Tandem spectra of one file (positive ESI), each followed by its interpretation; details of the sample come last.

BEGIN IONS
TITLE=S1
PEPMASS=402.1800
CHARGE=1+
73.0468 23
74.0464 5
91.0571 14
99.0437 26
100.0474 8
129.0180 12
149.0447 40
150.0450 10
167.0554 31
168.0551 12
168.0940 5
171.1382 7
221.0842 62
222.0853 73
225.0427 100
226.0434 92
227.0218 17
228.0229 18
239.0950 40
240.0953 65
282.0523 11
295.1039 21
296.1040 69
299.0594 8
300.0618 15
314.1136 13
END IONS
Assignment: By mass alone: 168.0551 C10H6N3+, 129.0180 C5H5O4+, 99.0437 C5H7O2+. No confident formula. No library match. RT = 3.1 min

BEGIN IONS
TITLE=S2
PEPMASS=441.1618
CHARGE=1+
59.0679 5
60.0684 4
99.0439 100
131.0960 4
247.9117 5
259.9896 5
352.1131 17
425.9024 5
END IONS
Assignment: By mass alone: 99.0439 C5H7O2+. Tentative formulas, best first: C18H25N4O9+ 0.21. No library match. RT = 3.3 min

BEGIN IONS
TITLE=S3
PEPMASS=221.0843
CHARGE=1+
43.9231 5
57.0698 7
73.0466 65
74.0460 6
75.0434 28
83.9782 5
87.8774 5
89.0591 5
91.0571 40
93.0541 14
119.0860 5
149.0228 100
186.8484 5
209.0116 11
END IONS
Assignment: By mass alone: 93.0541 C3H9O3+, 75.0434 C3H7O2+, 57.0698 C4H9+. No confident formula. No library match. RT = 3.3 min

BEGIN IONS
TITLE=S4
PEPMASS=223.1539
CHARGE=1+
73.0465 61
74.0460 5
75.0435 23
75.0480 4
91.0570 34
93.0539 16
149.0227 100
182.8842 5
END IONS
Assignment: Ion C10H23O5+, likely [M+H]+ of C10H22O5; structure open. Some main peaks are unassigned, so the spectrum may be mixed. RT = 3.2 min

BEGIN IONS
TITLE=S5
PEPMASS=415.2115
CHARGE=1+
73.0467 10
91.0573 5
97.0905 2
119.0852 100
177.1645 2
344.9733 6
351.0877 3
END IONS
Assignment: Ion formula probably C24H31O6+. RT = 3.3 min.
Structure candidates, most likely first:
  Schizandrin, COc1cc2c(c(OC)c1OC)-c1c(cc(OC)c(OC)c1OC)CC(C)(O)C(C)C2 as [M+H-H2O]+: 0.30
  CCc1ccc(C2OC3COC(c4ccc(CC)cc4)OC3C(C(O)CO)O2)cc1 as [M+H]+: 0.05
  Dimethyldibenzylidene sorbitol, Cc1ccc(C2OC3COC(c4ccc(C)c(C)c4)OC3C(C(O)CO)O2)cc1C as [M+H]+: 0.03
  not listed: 0.62
Fragment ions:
  119.0852: C9H11+

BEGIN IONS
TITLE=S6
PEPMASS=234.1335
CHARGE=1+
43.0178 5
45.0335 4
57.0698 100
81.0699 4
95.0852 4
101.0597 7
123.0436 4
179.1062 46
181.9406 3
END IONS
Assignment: Ion formula probably C10H20NO5+. This scan alone may not settle the call. RT = 3.3 min.
Fragment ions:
  43.0178: C2H3O+
  57.0698: C4H9+
  101.0597: C5H9O2+
  123.0436: C7H7O2+

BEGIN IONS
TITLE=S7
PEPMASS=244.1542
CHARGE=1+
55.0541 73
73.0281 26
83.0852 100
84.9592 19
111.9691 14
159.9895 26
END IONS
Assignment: [M+NH4]+ of C12H18O4; a weak lead is 1,6-Bis(acryloyloxy)hexane, C=CC(=O)OCCCCCCOC(=O)C=C or something close to it. RT = 3.1 min.
Structure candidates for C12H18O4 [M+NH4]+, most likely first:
  1,6-Bis(acryloyloxy)hexane, C=CC(=O)OCCCCCCOC(=O)C=C: 0.34
  (3-methyl-5-prop-2-enoyloxypentyl) prop-2-enoate, C=CC(=O)OCCC(C)CCOC(=O)C=C: 0.04
  5-prop-2-enoyloxyhexyl prop-2-enoate, C=CC(=O)OCCCCC(C)OC(=O)C=C: 0.04
  not listed: 0.58
Fragment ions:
  55.0541: C4H7+
  73.0281: C3H5O2+
  83.0852: C6H11+

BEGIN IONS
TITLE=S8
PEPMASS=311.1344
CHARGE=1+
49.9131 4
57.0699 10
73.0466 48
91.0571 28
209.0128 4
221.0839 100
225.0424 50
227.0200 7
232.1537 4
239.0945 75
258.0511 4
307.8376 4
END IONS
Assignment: Likely siloxane background ion. RT = 3.3 min

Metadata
Organism: Homo sapiens
Acquired on: Orbitrap Eclipse
Preparation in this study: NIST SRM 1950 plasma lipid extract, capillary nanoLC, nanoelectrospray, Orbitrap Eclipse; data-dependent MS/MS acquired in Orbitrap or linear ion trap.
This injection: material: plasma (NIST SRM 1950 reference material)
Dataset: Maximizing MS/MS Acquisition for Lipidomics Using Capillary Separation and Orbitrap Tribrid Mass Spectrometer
